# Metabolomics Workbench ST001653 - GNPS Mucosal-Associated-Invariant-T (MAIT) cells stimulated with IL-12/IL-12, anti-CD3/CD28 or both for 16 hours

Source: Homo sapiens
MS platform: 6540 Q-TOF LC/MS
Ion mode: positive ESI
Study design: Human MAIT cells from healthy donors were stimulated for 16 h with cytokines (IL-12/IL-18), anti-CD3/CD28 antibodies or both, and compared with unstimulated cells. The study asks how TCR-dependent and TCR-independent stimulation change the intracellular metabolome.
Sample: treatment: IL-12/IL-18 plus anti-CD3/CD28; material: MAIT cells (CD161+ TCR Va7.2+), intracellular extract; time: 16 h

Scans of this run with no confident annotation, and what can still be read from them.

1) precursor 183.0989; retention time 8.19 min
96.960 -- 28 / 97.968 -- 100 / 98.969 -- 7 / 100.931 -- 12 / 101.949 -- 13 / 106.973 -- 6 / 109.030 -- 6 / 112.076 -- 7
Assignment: Reads as inorganic or metal-containing ion. Estimated probability 0.80.

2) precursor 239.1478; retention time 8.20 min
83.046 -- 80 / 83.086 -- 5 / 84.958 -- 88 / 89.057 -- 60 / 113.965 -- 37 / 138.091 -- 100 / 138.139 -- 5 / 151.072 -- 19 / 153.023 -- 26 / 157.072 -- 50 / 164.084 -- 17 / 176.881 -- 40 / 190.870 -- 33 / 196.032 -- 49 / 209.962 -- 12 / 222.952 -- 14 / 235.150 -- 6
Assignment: Tentative composition C10H23O6+. This scan alone may not settle the call. Some main peaks are unassigned, so the spectrum may be mixed.

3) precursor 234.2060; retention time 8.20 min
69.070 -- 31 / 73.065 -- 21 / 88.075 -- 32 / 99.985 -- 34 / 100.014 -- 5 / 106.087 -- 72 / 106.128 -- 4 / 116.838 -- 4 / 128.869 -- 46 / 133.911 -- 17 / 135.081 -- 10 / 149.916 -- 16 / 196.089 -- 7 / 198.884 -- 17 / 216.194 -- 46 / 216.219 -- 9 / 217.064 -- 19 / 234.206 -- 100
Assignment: Tentative composition C12H28NO3+.

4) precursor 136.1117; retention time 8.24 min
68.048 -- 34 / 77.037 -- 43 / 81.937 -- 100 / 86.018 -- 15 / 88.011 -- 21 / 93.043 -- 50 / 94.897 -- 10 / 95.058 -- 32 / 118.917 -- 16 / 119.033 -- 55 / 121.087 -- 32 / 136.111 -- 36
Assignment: Tentative composition C9H14N+. Some main peaks are unassigned, so the spectrum may be mixed.

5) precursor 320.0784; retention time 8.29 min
70.064 -- 96 / 100.073 -- 64 / 124.988 -- 32 / 128.936 -- 33 / 158.972 -- 21 = C3HN3O3S+• / 174.036 -- 44 / 189.051 -- 10 / 194.971 -- 45 = C4H2N3NaO3S+• / 233.065 -- 100 / 233.122 -- 6 / 244.843 -- 15 / 277.092 -- 58 / 284.877 -- 62 / 284.935 -- 6
Assignment: [M+Na]+ of C11H15N5O3S; best candidate, uncertain: 5'-methylthioadenosine, CSCC1OC(n2cnc3c(N)ncnc32)C(O)C1O. Another ion of the same compound would help confirm this. Estimated probability 0.53.

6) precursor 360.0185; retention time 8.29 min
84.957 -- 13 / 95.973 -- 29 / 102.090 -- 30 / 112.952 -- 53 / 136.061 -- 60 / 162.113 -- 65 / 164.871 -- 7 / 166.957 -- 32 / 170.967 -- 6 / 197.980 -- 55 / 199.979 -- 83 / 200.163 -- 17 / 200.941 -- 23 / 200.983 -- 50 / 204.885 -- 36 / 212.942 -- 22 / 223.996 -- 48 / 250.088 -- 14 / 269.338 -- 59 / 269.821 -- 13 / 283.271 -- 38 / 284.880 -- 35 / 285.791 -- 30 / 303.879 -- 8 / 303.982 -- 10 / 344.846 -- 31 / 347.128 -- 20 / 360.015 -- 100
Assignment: Tentative composition C14H12ClN3NaO3S+. This scan alone may not settle the call.

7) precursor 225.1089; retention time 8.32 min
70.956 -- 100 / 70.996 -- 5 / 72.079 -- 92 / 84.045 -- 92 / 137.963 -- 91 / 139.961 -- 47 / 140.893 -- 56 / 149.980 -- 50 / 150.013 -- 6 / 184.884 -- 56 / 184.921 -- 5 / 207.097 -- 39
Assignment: Mass differences fit H2O to 207.097.

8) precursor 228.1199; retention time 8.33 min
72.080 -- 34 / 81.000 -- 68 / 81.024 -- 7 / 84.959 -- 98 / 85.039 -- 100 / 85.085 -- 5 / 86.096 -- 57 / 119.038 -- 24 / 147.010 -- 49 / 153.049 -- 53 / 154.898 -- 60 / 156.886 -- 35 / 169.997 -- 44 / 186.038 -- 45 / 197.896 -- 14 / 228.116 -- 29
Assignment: Unknown.
